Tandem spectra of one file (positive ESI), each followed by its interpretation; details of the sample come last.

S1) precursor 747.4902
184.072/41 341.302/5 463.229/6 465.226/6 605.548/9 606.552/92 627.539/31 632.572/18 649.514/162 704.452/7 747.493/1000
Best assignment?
Tentative composition C41H73NaO8P+. Another ion of the same compound would help confirm this. Confidence 0.67. It comes off at 732 s.
Peak formulas, by exact mass: 747.493 = C41H73NaO8P+ precursor; 649.514 = C41H70NaO4+ (H3PO4 lost); 605.548 = C39H73O4+ (C2NaO4P lost); 184.072 = C9H12O4+•

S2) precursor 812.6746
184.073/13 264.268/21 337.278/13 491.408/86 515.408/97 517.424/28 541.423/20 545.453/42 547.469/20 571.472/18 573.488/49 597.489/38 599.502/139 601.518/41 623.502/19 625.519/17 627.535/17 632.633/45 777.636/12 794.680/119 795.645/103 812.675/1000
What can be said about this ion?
Tentative composition C51H90NO6+. Confidence 0.86. It comes off at 561 s.
Peak formulas, by exact mass: 812.675 = C51H90NO6+ precursor; 795.645 = C51H87O6+ (NH3 lost); 777.636 = C51H85O5+ (H2O + NH3 lost); 632.633 = C42H82NO2+ (C9H8O4 lost); 627.535 = C41H71O4+ (C10H19NO2 lost); 625.519 = C41H69O4+ (C10H21NO2 lost); 623.502 = C41H67O4+ (C10H23NO2 lost); 601.518 = C39H69O4+; 599.502 = C39H67O4+; 597.489 = C39H65O4+; 573.488 = C37H65O4+; 571.472 = C37H63O4+; 547.469 = C35H63O4+; 545.453 = C35H61O4+; 541.423 = C35H57O4+; 517.424 = C33H57O4+; 515.408 = C33H55O4+; 491.408 = C31H55O4+; 264.268 = C18H34N+

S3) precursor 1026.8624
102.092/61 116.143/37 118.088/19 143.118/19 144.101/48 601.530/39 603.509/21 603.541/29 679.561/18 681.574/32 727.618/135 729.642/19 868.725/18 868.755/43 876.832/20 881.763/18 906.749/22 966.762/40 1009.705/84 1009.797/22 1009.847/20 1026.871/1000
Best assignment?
Tentative composition C62H117NNaO8+. Another ion of the same compound would help confirm this. Confidence 0.66. It comes off at 630 s.
Peak formulas, by exact mass: 1026.871 = C62H117NNaO8+ precursor; 729.642 = C47H85O5+; 681.574 = C43H78NaO4+; 679.561 = C43H76NaO4+; 144.101 = C7H14NO2+; 116.143 = C7H18N+; 102.092 = C5H12NO+

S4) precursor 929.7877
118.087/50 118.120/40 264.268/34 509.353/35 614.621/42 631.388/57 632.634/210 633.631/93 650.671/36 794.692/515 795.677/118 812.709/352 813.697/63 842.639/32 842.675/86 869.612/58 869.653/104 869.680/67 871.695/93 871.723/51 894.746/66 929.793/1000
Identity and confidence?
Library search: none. No confident formula. Mass differences fit H2O + NH3 to 894.746. Small ions: 118.087 C5H12NO2+. It comes off at 504 s.

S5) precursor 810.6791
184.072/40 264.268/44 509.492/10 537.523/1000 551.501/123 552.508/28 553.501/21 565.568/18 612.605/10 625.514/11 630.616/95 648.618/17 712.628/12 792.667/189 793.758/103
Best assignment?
Tentative composition C48H92NO8+. Confidence 0.76. It comes off at 653 s.
Peak formulas, by exact mass: 792.667 = C48H90NO7+ (H2O lost); 630.616 = C42H80NO2+ (C6H12O6 lost); 551.501 = C35H67O4+; 537.523 = C35H69O3+; 264.268 = C18H34N+

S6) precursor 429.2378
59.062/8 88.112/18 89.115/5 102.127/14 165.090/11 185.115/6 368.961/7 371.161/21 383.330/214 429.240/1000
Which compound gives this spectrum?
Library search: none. No confident formula. Small ions: 102.127 C6H16N+, 88.112 C5H14N+. It comes off at 730 s.

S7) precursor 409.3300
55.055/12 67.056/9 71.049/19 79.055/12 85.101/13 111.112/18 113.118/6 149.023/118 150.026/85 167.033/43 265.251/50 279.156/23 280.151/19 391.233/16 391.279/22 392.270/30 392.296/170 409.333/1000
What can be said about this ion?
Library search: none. No confident formula. Small ions: 85.101 C6H13+, 79.055 C6H7+, 55.055 C4H7+. It comes off at 537 s.

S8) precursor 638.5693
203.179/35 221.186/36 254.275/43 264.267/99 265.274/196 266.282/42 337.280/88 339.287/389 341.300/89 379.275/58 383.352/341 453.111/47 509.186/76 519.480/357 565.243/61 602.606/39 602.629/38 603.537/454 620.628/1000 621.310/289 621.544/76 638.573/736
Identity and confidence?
Composition C39H76NO5+; not identified further. Likely class: Glycerolipids. Confidence 1.00. It comes off at 525 s.
Peak formulas, by exact mass: 638.573 = C39H76NO5+ precursor; 621.544 = C39H73O5+ (NH3 lost); 603.537 = C39H71O4+ (H2O + NH3 lost); 519.480 = C37H61N+•; 383.352 = C24H47O3+; 339.287 = C21H39O3+; 264.267 = C18H34N+

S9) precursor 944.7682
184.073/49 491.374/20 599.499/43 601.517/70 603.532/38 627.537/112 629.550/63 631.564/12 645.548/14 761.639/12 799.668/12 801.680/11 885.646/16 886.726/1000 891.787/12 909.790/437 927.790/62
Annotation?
Tentative composition C56H102N3O8+. Another ion of the same compound would help confirm this. Confidence 0.68. It comes off at 572 s.
Peak formulas, by exact mass: 886.726 = C53H96N3O7+ (C3H6O lost); 629.550 = C41H73O4+; 627.537 = C41H71O4+

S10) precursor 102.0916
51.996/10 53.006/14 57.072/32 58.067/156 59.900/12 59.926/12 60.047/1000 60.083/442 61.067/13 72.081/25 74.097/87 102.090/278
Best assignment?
Tentative composition C5H12NO+. It comes off at 671 s.

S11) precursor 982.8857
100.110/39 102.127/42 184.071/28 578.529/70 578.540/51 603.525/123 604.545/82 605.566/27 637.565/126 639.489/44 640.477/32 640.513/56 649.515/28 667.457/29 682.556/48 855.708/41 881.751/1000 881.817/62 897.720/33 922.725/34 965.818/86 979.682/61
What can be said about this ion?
Tentative composition C63H116NO6+. A better scan would help confirm this. It comes off at 633 s.

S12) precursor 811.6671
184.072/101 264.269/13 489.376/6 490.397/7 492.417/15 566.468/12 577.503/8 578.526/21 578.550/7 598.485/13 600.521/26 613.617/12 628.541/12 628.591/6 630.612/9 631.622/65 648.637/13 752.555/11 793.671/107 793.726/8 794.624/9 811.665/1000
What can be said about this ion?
Tentative composition C47H92N2O6P+. Confidence 0.61. It comes off at 545 s.
Peak formulas, by exact mass: 811.665 = C47H92N2O6P+ precursor; 628.541 = C37H75NO4P+ (C10H17NO2 lost); 578.550 = C37H72NO3+; 578.526 = C33H73NO4P+; 577.503 = C32H70N2O4P+; 566.468 = C34H65NO3P+; 492.417 = C27H59NO4P+; 264.269 = C18H34N+; 184.072 = C5H15NO4P+

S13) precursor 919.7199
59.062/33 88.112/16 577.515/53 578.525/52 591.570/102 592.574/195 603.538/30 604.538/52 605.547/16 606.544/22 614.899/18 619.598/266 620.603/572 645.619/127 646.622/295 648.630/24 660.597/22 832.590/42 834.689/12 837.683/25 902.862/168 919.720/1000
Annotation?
Tentative composition C57H100KO6+. Another ion of the same compound would help confirm this. Confidence 0.66. It comes off at 685 s.
Peak formulas, by exact mass: 919.720 = C57H100KO6+ precursor; 837.683 = C56H94KO2+ (CH6O4 lost); 645.619 = C43H81O3+; 619.598 = C41H79O3+; 591.570 = C39H75O3+; 577.515 = C37H69O4+

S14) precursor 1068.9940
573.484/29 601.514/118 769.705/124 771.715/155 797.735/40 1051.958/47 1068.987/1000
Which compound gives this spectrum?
Composition C69H130NO6+; not identified further. Likely class: Glycerolipids. Confidence 0.98. It comes off at 719 s.
Peak formulas, by exact mass: 1068.987 = C69H130NO6+ precursor; 1051.958 = C69H127O6+ (NH3 lost); 797.735 = C53H97O4+; 769.705 = C51H93O4+; 601.514 = C39H69O4+

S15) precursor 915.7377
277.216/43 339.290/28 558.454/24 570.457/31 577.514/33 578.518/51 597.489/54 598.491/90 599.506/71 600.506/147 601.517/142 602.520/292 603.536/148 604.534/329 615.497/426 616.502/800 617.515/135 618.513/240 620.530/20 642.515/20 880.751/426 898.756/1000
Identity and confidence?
Tentative composition C55H104KO7+. Another ion of the same compound would help confirm this. It comes off at 572 s.

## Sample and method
Species: Mus musculus
Study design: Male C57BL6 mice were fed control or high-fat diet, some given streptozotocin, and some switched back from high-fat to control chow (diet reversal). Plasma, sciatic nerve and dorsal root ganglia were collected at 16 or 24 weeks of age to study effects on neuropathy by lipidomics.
Run details: strain: C57BL/6; material: sciatic nerve; time: 24 weeks of age; treatment: high-fat diet
Project: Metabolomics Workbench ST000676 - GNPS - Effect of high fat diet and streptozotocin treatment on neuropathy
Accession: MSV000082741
